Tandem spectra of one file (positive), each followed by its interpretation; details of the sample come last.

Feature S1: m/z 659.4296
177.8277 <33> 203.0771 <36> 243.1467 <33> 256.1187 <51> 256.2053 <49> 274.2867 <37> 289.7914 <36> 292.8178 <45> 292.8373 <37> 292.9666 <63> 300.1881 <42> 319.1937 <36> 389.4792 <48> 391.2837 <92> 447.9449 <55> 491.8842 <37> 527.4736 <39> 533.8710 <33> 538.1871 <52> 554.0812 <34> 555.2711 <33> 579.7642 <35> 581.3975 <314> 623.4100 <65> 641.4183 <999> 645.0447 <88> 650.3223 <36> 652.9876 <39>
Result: [M+H]+ of C42H58O6; best candidate, uncertain: Fucoxanthin, CC(=O)OC1CC(C)(C)C(=C=CC(C)=CC=CC(C)=CC=CC=C(C)C=CC=C(C)C(=O)CC23OC2(C)CC(O)CC3(C)C)C(C)(O)C1. Likely class: Prenol lipids. This scan alone may not settle the call. Confidence 0.64. Eluted at 29.4 min.
Peaks: 391.2837 = C24H39O4+ | 581.3975 = C40H53O3+ loss of C2H6O3 | 623.4100 = C42H55O4+ loss of 2 H2O | 641.4183 = C42H57O5+ loss of H2O
Possible structures for C42H58O6 [M+H]+ (probability): Fucoxanthin, CC(=O)OC1CC(C)(C)C(=C=CC(C)=CC=CC(C)=CC=CC=C(C)C=CC=C(C)C(=O)CC23OC2(C)CC(O)CC3(C)C)C(C)(O)C1, p=64% | CC(=O)OC1CC(O)C(=C=C(C)C(C)=CC=CC(C)=CC=CC=C(C)C=CC=C(C)C(=O)CC23OC2(C)CC(O)CC3(C)C)C(C)(C)C1, p=3% | CC(=O)OC1CC(C)(C)C(=CCC(C)=CC=CC(C)=CC=CC=C(C)C=CC=C(C)C(=O)CC23OC2(C)CC(O)CC32CC2)C(C)(O)C1, p=3% | none of these, p=30%

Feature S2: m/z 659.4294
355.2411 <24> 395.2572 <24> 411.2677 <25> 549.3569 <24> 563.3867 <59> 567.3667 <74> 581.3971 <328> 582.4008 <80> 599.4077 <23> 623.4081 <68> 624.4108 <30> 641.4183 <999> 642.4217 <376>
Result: [M+H]+ of C42H58O6; best candidate, uncertain: Fucoxanthin, CC(=O)OC1CC(C)(C)C(=C=CC(C)=CC=CC(C)=CC=CC=C(C)C=CC=C(C)C(=O)CC23OC2(C)CC(O)CC3(C)C)C(C)(O)C1. Likely class: Prenol lipids. Confidence 0.69. Eluted at 29.5 min.
Peaks: 563.3867 = C40H51O2+ loss of C2H8O4 | 567.3667 = C35H51O6+ loss of C7H8 | 623.4081 = C42H55O4+ loss of 2 H2O | 641.4183 = C42H57O5+ loss of H2O
Possible structures for C42H58O6 [M+H]+ (probability): Fucoxanthin, CC(=O)OC1CC(C)(C)C(=C=CC(C)=CC=CC(C)=CC=CC=C(C)C=CC=C(C)C(=O)CC23OC2(C)CC(O)CC3(C)C)C(C)(O)C1, p=69% | CC(=O)OC1CC(O)C(=C=C(C)C(C)=CC=CC(C)=CC=CC=C(C)C=CC=C(C)C(=O)CC23OC2(C)CC(O)CC3(C)C)C(C)(C)C1, p=4% | CC(=O)OC1CC(C)(C)C(=CCC(C)=CC=CC(C)=CC=CC=C(C)C=CC=C(C)C(=O)CC23OC2(C)CC(O)CC32CC2)C(C)(O)C1, p=3% | none of these, p=24%

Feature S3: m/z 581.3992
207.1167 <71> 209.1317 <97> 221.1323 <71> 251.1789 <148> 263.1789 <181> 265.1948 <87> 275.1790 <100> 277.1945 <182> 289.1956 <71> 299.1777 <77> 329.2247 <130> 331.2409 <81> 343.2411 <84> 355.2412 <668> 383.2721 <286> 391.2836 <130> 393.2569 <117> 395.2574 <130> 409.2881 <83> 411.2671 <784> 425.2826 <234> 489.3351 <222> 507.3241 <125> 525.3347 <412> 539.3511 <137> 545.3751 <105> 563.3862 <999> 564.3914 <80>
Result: Likely formula C40H52O3 ([M+H]+, ion C40H53O3+). Likely class: Prenol lipids. Confidence 0.76. Eluted at 29.7 min.
Peaks: 207.1167 = C16H15+ | 209.1317 = C16H17+ | 221.1323 = C17H17+ | 251.1789 = C19H23+ | 263.1789 = C20H23+ | 265.1948 = C20H25+ | 275.1790 = C21H23+ | 277.1945 = C21H25+ | 289.1956 = C22H25+ | 343.2411 = C26H31+ | 355.2412 = C27H31+ | 393.2569 = C30H33+ | 395.2574 = C26H35O3+ | 409.2881 = C31H37+ | 411.2671 = C30H35O+ | 489.3351 = C33H45O3+ loss of C7H8 | 525.3347 = C36H45O3+ loss of C4H8 | 539.3511 = C37H47O3+ loss of C3H6

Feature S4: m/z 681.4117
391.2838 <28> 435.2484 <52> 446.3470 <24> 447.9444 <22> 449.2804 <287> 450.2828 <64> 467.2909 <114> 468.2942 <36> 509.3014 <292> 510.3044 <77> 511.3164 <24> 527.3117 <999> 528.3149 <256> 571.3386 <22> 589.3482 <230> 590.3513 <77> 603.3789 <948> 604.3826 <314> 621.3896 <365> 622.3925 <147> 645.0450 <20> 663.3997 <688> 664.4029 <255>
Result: [M+Na]+ of C42H58O6; best candidate, uncertain: Fucoxanthin, CC(=O)OC1CC(C)(C)C(=C=CC(C)=CC=CC(C)=CC=CC=C(C)C=CC=C(C)C(=O)CC23OC2(C)CC(O)CC3(C)C)C(C)(O)C1. Eluted at 29.8 min.

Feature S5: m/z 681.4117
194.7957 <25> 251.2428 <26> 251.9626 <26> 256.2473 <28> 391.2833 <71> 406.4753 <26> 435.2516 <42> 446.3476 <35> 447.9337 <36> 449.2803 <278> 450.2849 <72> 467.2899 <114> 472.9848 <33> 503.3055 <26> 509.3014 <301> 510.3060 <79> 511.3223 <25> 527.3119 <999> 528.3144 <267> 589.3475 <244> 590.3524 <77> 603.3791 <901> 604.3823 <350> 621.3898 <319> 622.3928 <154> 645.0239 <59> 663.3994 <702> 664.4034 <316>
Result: [M+Na]+ of C42H58O6; best candidate, uncertain: Fucoxanthin, CC(=O)OC1CC(C)(C)C(=C=CC(C)=CC=CC(C)=CC=CC=C(C)C=CC=C(C)C(=O)CC23OC2(C)CC(O)CC3(C)C)C(C)(O)C1. Likely class: Prenol lipids. Confidence 0.65. Eluted at 29.9 min.
Peaks: 391.2833 = C24H39O4+ | 435.2516 = C26H36NaO4+ | 449.2803 = C31H38NaO+ | 509.3014 = C33H42NaO3+ | 527.3119 = C33H44NaO4+ | 603.3791 = C40H52NaO3+ loss of C2H6O3 | 621.3898 = C40H54NaO4+ loss of C2H4O2
Possible structures for C42H58O6 [M+Na]+ (probability): Fucoxanthin, CC(=O)OC1CC(C)(C)C(=C=CC(C)=CC=CC(C)=CC=CC=C(C)C=CC=C(C)C(=O)CC23OC2(C)CC(O)CC3(C)C)C(C)(O)C1, p=65% | CC(=O)OC1CC(C)(C)C2(C=CC(C)=CC=CC(C)=CC=CC=C(C)C=CC=C(C)C(=O)CC34OC3(C)CC(O)CC4(C)C)OC2(C)C1, p=3% | none of these, p=32%

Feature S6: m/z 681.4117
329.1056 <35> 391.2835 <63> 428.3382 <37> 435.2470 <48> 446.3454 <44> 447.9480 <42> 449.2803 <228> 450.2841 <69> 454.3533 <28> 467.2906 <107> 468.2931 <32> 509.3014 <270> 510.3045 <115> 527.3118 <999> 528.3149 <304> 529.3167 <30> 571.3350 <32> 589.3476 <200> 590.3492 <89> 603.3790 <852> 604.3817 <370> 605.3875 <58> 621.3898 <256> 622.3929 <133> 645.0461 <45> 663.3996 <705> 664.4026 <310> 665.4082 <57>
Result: [M+Na]+ of C42H58O6; best candidate, uncertain: Fucoxanthin, CC(=O)OC1CC(C)(C)C(=C=CC(C)=CC=CC(C)=CC=CC=C(C)C=CC=C(C)C(=O)CC23OC2(C)CC(O)CC3(C)C)C(C)(O)C1. Eluted at 29.9 min.

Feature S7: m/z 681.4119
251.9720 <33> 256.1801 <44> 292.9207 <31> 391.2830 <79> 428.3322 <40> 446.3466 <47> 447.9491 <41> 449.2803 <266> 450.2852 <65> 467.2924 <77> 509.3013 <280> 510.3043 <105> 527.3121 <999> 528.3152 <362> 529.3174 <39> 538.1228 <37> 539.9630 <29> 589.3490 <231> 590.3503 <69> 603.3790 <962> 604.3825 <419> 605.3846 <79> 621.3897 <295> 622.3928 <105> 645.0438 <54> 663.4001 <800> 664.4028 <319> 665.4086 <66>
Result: [M+Na]+ of C42H58O6; best candidate, uncertain: Fucoxanthin, CC(=O)OC1CC(C)(C)C(=C=CC(C)=CC=CC(C)=CC=CC=C(C)C=CC=C(C)C(=O)CC23OC2(C)CC(O)CC3(C)C)C(C)(O)C1. Likely class: Prenol lipids. Confidence 0.65. Eluted at 30.0 min.
Peaks: 391.2830 = C22H40NaO4+ | 449.2803 = C31H38NaO+ | 467.2924 = C31H40NaO2+ | 509.3013 = C33H42NaO3+ | 527.3121 = C33H44NaO4+ | 589.3490 = C35H50NaO6+ loss of C7H8 | 603.3790 = C40H52NaO3+ loss of C2H6O3 | 621.3897 = C40H54NaO4+ loss of C2H4O2 | 663.4001 = C42H56NaO5+ loss of H2O
Possible structures for C42H58O6 [M+Na]+ (probability): Fucoxanthin, CC(=O)OC1CC(C)(C)C(=C=CC(C)=CC=CC(C)=CC=CC=C(C)C=CC=C(C)C(=O)CC23OC2(C)CC(O)CC3(C)C)C(C)(O)C1, p=65% | CC(=O)OC1CC(C)(C)C2(C=CC(C)=CC=CC(C)=CC=CC=C(C)C=CC=C(C)C(=O)CC34OC3(C)CC(O)CC4(C)C)OC2(C)C1, p=3% | none of these, p=32%

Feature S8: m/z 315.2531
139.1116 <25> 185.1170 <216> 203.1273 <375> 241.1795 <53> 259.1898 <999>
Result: [M+H]+ of C18H34O4, probably Dibutyl sebacate, CCCCOC(=O)CCCCCCCCC(=O)OCCCC. Likely class: Fatty Acyls. Confidence 0.87. Eluted at 30.3 min.
Peaks: 185.1170 = C10H17O3+ | 203.1273 = C10H19O4+ | 241.1795 = C14H25O3+ loss of C4H10O | 259.1898 = C14H27O4+ loss of C4H8
Possible structures for C18H34O4 [M+H]+ (probability): Dibutyl sebacate, CCCCOC(=O)CCCCCCCCC(=O)OCCCC, p=87% | none of these, p=13%

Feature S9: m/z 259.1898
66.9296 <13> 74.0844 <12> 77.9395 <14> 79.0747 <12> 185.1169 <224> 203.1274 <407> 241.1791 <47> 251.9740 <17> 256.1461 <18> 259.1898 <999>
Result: Likely formula C14H26O4 ([M+H]+, ion C14H27O4+). This scan alone may not settle the call. Confidence 0.74. Eluted at 30.3 min.
Peaks: 185.1169 = C10H17O3+ loss of C4H10O | 203.1274 = C10H19O4+ loss of C4H8 | 241.1791 = C14H25O3+ loss of H2O | 259.1898 = C14H27O4+ precursor
Possible structures for C14H26O4 [M+H]+ (probability): dibutyladipate, CCCCOC(=O)CCCCC(=O)OCCCC, p=7% | Diisobutyl adipate, CC(C)COC(=O)CCCCC(=O)OCC(C)C, p=3% | 10-butoxy-10-oxodecanoic acid, CCCCOC(=O)CCCCCCCCC(=O)O (in silico), p=3% | none of these, p=87%

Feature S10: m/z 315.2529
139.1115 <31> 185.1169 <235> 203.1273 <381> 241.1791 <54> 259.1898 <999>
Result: [M+H]+ of C18H34O4, probably Dibutyl sebacate, CCCCOC(=O)CCCCCCCCC(=O)OCCCC. Likely class: Fatty Acyls. Confidence 0.87. Eluted at 30.4 min.
Peaks: 185.1169 = C10H17O3+ | 203.1273 = C10H19O4+ | 241.1791 = C14H25O3+ loss of C4H10O | 259.1898 = C14H27O4+ loss of C4H8
Possible structures for C18H34O4 [M+H]+ (probability): Dibutyl sebacate, CCCCOC(=O)CCCCCCCCC(=O)OCCCC, p=87% | none of these, p=13%

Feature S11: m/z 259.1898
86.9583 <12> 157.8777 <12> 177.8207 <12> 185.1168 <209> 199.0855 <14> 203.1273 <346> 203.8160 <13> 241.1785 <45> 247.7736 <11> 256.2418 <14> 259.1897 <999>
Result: Likely formula C14H26O4 ([M+H]+, ion C14H27O4+). This scan alone may not settle the call. Confidence 0.79. Eluted at 30.4 min.
Peaks: 185.1168 = C10H17O3+ loss of C4H10O | 203.1273 = C10H19O4+ loss of C4H8 | 259.1897 = C14H27O4+ precursor
Possible structures for C14H26O4 [M+H]+ (probability): dibutyladipate, CCCCOC(=O)CCCCC(=O)OCCCC, p=8% | Diisobutyl adipate, CC(C)COC(=O)CCCCC(=O)OCC(C)C, p=4% | 10-butoxy-10-oxodecanoic acid, CCCCOC(=O)CCCCCCCCC(=O)O (in silico), p=3% | none of these, p=85%

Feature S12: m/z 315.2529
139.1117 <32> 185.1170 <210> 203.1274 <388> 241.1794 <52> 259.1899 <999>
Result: [M+H]+ of C18H34O4, probably Dibutyl sebacate, CCCCOC(=O)CCCCCCCCC(=O)OCCCC. Likely class: Fatty Acyls. Confidence 0.87. Eluted at 30.6 min.
Peaks: 185.1170 = C10H17O3+ | 203.1274 = C10H19O4+ | 241.1794 = C14H25O3+ loss of C4H10O | 259.1899 = C14H27O4+ loss of C4H8
Possible structures for C18H34O4 [M+H]+ (probability): Dibutyl sebacate, CCCCOC(=O)CCCCCCCCC(=O)OCCCC, p=87% | none of these, p=13%

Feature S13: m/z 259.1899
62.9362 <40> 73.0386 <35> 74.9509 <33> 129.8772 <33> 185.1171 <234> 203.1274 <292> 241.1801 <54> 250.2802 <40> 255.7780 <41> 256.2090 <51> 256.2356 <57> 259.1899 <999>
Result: Best ion formula, uncertain: C14H27O4+. This scan alone may not settle the call. Confidence 0.68. Eluted at 30.6 min.
Peaks: 185.1171 = C10H17O3+ loss of C4H10O | 203.1274 = C10H19O4+ loss of C4H8 | 241.1801 = C14H25O3+ loss of H2O | 259.1899 = C14H27O4+ precursor
Possible structures for C14H26O4 [M+H]+ (probability): Diisobutyl adipate, CC(C)COC(=O)CCCCC(=O)OCC(C)C, p=7% | dibutyladipate, CCCCOC(=O)CCCCC(=O)OCCCC, p=5% | none of these, p=88%

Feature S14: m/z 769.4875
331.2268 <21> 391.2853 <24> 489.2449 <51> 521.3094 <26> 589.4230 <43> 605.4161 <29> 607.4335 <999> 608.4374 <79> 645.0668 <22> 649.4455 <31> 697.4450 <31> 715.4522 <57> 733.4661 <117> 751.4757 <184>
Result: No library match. No confident formula. Precursor loses H2O to 751.4757, 2 H2O to 733.4661, C6H10O5 to 607.4335. Eluted at 30.6 min.

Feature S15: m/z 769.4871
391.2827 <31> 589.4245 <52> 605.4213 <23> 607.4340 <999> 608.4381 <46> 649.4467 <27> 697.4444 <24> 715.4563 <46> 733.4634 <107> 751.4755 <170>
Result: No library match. No confident formula. Precursor loses H2O to 751.4755, C6H10O5 to 607.4340. Eluted at 30.8 min.

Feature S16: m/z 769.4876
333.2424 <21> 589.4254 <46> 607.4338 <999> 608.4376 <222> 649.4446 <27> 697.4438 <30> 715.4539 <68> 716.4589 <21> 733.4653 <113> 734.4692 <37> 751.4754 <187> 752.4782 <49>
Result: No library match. No confident formula. Precursor loses H2O to 751.4754, 2 H2O to 733.4653, C6H10O5 to 607.4338. Eluted at 31.1 min.

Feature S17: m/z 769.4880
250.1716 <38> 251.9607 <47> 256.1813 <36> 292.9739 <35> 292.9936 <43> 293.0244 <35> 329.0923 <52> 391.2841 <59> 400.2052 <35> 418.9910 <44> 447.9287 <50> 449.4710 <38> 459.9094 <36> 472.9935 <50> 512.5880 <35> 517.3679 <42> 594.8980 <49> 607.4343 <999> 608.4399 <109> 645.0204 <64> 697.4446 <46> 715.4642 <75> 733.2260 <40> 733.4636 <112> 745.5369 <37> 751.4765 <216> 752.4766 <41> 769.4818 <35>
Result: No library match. No confident formula. Precursor loses H2O to 751.4765, C6H10O5 to 607.4343. Eluted at 31.5 min.

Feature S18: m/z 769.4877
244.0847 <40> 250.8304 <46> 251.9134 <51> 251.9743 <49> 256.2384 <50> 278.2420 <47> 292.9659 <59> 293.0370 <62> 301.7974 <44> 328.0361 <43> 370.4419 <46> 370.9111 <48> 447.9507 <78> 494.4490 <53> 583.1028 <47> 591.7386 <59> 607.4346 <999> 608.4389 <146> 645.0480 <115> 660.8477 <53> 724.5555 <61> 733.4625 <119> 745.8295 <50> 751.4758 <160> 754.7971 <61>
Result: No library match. No confident formula. Precursor loses H2O to 751.4758, C6H10O5 to 607.4346. Eluted at 31.6 min.

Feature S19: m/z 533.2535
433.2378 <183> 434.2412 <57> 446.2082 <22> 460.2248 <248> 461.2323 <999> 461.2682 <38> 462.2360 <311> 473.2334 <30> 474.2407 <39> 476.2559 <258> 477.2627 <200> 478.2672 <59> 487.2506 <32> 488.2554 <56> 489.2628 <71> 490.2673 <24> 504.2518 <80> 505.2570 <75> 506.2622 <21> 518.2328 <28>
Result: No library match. Candidate ion formulas, none certain: C24H41N2O9S+ 0.13. Eluted at 31.8 min.

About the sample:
Organism or sample type: Laminaria hyperborea
Instrument: LTQ Orbitrap
Preparation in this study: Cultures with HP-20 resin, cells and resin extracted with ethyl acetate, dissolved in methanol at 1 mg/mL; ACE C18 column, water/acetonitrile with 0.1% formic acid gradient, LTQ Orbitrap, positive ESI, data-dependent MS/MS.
Extract: ethyl acetate
Material: seaweed tissue extract
Title: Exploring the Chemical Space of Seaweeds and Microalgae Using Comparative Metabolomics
